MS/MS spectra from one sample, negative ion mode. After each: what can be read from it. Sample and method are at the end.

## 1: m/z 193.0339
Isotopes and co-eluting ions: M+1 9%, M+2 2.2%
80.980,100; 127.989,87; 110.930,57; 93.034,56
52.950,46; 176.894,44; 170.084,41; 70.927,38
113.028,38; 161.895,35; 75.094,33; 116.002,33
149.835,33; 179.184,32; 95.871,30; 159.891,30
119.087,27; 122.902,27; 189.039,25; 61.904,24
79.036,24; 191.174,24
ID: Tentative composition C6H9O7-. This scan alone may not settle the call. Much of the strong signal is not assigned to this ion. Elutes at 254 s. Collision energy 15.

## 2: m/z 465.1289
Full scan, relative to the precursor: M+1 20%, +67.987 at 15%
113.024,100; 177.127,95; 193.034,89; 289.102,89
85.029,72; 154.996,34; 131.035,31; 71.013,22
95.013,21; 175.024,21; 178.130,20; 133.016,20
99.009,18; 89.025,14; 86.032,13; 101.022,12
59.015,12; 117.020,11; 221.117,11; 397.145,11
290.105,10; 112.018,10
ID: No confident match or formula. Elutes at 255 s. Collision energy 15.

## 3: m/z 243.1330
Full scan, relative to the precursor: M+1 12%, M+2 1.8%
181.134,100 "C10H17N2O-"; 114.092,77 "C6H12NO-"; 127.051,63 "C5H7N2O2-"; 182.135,40
145.060,35; 128.034,31; 165.053,21; 145.065,20 "C10H9O-"
84.046,17 "C4H6NO-"; 166.060,14; 109.040,13 "C5H5N2O-"; 140.110,13
182.140,11; 97.065,10 "C6H9O-"; 128.055,10; 148.020,9
109.128,9; 123.978,8; 101.072,8 "C4H9N2O-"; 115.099,8
91.931,7; 196.123,7
ID: Likely formula C11H20N2O4 ([M-H]-, ion C11H19N2O4-). This scan alone may not settle the call. Elutes at 167 s. Collision energy 15.
Structure candidates for C11H20N2O4 [M-H]-, most likely first: hexanoylglutamine, CCCCCC(=O)NC(CCC(N)=O)C(=O)O (0.09); isocaproylglutamine, CC(C)CCC(=O)NC(CCC(N)=O)C(=O)O (0.07); something else (0.84)

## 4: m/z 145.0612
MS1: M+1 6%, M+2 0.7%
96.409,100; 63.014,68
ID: Tentative composition C5H9N2O3-. This scan alone may not settle the call. Elutes at 192 s. Collision energy 15.

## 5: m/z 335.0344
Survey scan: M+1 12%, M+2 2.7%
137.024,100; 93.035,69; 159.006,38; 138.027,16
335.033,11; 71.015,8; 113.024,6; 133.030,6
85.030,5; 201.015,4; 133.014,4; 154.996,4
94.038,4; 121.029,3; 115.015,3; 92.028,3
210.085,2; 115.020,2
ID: Candidate ion formulas, none certain: C14H11N2O6S- (score 0.57, explains 97%). Top candidate: [M-H]- of C14H12N2O6S. If C14H11N2O6S-: peaks explained: 159.006 C4H3N2O5-, 137.024 C7H5O3-, 133.030 C8H5O2-, 133.014 C4H5O5-, 113.024 C5H5O3-, 93.035 C6H5O-, 85.030 C4H5O2-, 71.015 C3H3O2-. Elutes at 159 s. Collision energy 15.

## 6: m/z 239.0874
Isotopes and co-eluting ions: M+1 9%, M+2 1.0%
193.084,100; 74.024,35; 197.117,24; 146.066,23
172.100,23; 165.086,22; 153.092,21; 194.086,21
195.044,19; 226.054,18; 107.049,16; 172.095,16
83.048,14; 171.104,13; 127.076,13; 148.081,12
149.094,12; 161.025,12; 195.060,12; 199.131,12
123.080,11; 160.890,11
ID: Losses from the precursor: CH2O2 to 193.084, C2H2O3 to 165.086. Candidate ion formulas, none certain: C7H15N2O7- (score 0.20, explains 30%). Elutes at 199 s. Collision energy 15.

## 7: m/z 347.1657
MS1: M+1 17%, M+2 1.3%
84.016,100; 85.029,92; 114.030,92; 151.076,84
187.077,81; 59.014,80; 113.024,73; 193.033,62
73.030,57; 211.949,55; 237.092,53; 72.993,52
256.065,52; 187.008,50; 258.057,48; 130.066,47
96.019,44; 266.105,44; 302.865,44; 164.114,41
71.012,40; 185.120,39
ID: Unassigned. Elutes at 249 s. Collision energy 15.

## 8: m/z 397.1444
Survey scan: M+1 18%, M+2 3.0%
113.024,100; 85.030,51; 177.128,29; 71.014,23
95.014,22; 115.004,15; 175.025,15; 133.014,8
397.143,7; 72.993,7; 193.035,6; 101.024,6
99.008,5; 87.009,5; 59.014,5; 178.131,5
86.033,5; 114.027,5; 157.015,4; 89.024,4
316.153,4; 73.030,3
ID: Candidate ion formulas, none certain: C19H26O7P- (score 0.22, explains 91%); C14H25N2O11- (score 0.14, explains 88%). Elutes at 237 s. Collision energy 15.

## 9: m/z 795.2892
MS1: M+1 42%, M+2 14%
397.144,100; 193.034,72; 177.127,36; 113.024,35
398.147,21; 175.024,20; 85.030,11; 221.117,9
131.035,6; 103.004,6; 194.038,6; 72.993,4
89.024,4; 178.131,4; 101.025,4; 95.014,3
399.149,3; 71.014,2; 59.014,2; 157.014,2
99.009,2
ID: Possibly a dimer of the ion at 397.144. Elutes at 255 s. Collision energy 15.

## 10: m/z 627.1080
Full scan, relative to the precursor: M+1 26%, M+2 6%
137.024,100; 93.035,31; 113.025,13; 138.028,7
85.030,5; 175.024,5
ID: Not annotated. Elutes at 157 s. Collision energy 15.

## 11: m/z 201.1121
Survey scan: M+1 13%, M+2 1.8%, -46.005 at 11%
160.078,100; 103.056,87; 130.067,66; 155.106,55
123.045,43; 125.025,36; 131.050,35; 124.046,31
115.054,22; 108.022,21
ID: Tentative composition C10H17O4-. This ion alone may not settle the call. Elutes at 244 s. Collision energy 15.

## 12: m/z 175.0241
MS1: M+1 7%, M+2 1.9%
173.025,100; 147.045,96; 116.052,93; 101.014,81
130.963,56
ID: Tentative composition C6H7O6-. This ion alone may not settle the call. Much of the strong signal is not assigned to this ion. Elutes at 164 s. Collision energy 15.

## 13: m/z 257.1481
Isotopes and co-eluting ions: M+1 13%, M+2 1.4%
195.149,100 "C11H19N2O-"; 128.108,77 "C7H14NO-"; 145.062,68 "C5H9N2O3-"; 127.051,57 "C5H7N2O2-"
128.035,40 "C5H6NO3-"; 109.040,32 "C5H5N2O-"; 129.110,24; 196.151,17
257.150,12 "precursor"; 128.055,8; 111.080,7 "C7H11O-"; 144.185,7
84.044,7 "C4H6NO-"; 101.070,6; 146.064,6; 110.044,4
88.906,4; 109.065,3; 147.031,3; 230.278,3
86.021,3; 145.994,3
ID: [M-H]- of C12H22N2O4; best candidate, uncertain: Gln-C7:0, CCCCCCC(=O)NC(CCC(N)=O)C(=O)O. Class: Carboxylic acids and derivatives. This scan alone may not settle the call. Elutes at 226 s. Collision energy 15.
Structure candidates for C12H22N2O4 [M-H]-, most likely first: Gln-C7:0, CCCCCCC(=O)NC(CCC(N)=O)C(=O)O (0.67); 4-methylhexanoylglutamine, CCC(C)CCC(=O)NC(CCC(N)=O)C(=O)O (0.04); something else (0.29)

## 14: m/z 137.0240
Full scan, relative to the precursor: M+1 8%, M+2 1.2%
93.034,100 "C6H5O-"; 94.037,19; 63.870,13
ID: Likely formula C7H6O3 ([M-H]-, ion C7H5O3-). Elutes at 155 s. Collision energy 15.
Structure candidates for C7H6O3 [M-H]-, most likely first: Salicylic acid, O=C(O)c1ccccc1O (0.39); 4-Hydroxybenzoic acid, O=C(O)c1ccc(O)cc1 (0.18); O=C(O)C1=CC(=CO)C=C1 (0.05); something else (0.38)

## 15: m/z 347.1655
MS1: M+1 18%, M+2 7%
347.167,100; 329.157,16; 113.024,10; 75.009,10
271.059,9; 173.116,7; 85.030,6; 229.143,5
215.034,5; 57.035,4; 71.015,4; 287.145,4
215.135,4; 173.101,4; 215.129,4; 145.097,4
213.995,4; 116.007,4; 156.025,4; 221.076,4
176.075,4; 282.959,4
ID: Losses from the precursor: H2O to 329.157, C2H4O2 to 287.145. Elutes at 199 s. Collision energy 15.

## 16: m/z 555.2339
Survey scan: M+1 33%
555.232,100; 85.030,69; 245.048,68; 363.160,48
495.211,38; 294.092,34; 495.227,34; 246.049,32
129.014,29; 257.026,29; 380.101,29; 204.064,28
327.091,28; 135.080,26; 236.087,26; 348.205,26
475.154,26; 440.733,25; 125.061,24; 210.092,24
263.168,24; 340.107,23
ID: Losses from the precursor: C2H4O2 to 495.211. Elutes at 207 s. Collision energy 15.

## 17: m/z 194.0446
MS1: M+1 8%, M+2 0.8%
93.034,100 "C6H5O-"; 150.055,62 "C8H8NO2-"; 94.038,7; 151.058,6
121.029,5 "C7H5O2-"
ID: [M-H]- of C9H9NO4; best candidate, uncertain: Salicyluric acid, O=C(O)CNC(=O)c1ccccc1O. Class: Carboxylic acids and derivatives. Elutes at 183 s. Collision energy 15.
Structure candidates for C9H9NO4 [M-H]-, most likely first: Salicyluric acid, O=C(O)CNC(=O)c1ccccc1O (0.55); 4-Hydroxyhippuric acid, O=C(O)CNC(=O)c1ccc(O)cc1 (0.05); something else (0.40)

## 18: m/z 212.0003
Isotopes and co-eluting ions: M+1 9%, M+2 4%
132.045,100 "C8H6NO-"; 211.999,15; 133.048,13; 131.036,12
79.960,6; 104.049,6 "C7H6N-"; 171.102,6; 104.034,3
117.052,3; 118.065,2; 195.952,2; 101.983,2
138.971,2; 87.001,2
ID: Tentatively Indoxyl sulfate, O=S(=O)(O)Oc1c[nH]c2ccccc12 or a related isomer (C8H7NO4S, [M-H]-). This scan alone may not settle the call. Elutes at 195 s. Collision energy 15.
Structure candidates for C8H7NO4S [M-H]-, most likely first: Indoxyl sulfate, O=S(=O)(O)Oc1c[nH]c2ccccc12 (0.47); something else (0.53)

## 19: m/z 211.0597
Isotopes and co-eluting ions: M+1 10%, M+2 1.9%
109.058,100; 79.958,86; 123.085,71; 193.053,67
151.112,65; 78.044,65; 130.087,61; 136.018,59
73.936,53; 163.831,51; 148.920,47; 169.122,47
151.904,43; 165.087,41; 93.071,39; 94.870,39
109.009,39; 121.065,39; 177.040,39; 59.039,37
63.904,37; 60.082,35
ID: Tentative composition C10H11O5-. This scan alone may not settle the call. Much of the strong signal is not assigned to this ion. Elutes at 202 s. Collision energy 15.

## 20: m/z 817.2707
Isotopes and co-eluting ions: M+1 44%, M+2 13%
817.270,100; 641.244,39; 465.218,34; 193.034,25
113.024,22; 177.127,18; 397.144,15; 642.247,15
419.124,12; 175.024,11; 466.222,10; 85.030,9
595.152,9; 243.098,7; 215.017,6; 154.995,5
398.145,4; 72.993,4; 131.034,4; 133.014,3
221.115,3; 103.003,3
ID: Losses from the precursor: C6H8O6 to 641.244. Elutes at 256 s. Collision energy 15.

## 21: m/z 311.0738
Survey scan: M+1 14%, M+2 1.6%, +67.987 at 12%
137.025,100; 113.025,88; 93.035,57; 85.029,39 "C4H5O2-"
165.093,27; 245.048,18 "C10H10FO6-"; 71.014,15 "C3H3O2-"; 193.033,11
72.995,11; 91.056,11; 95.014,9; 117.034,9 "C8H5O-"
188.069,9; 65.038,8; 220.036,8; 138.031,7
150.090,7; 87.009,6 "C3H3O3-"; 138.026,6; 113.107,6
146.062,6; 94.040,6
ID: Likely formula C10H14O4 ([M+CF3COO]-, ion C12H14F3O6-). This ion alone may not settle the call. Elutes at 161 s. Collision energy 15.

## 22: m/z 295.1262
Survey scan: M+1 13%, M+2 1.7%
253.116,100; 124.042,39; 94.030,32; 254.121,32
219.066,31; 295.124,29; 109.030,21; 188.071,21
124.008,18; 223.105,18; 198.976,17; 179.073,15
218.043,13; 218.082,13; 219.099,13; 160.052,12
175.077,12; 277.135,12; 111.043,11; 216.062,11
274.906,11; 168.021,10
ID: Losses from the precursor: C2H2O to 253.116. Elutes at 150 s. Collision energy 15.

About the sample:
Acquired on: Waters SYNAPT G2-S
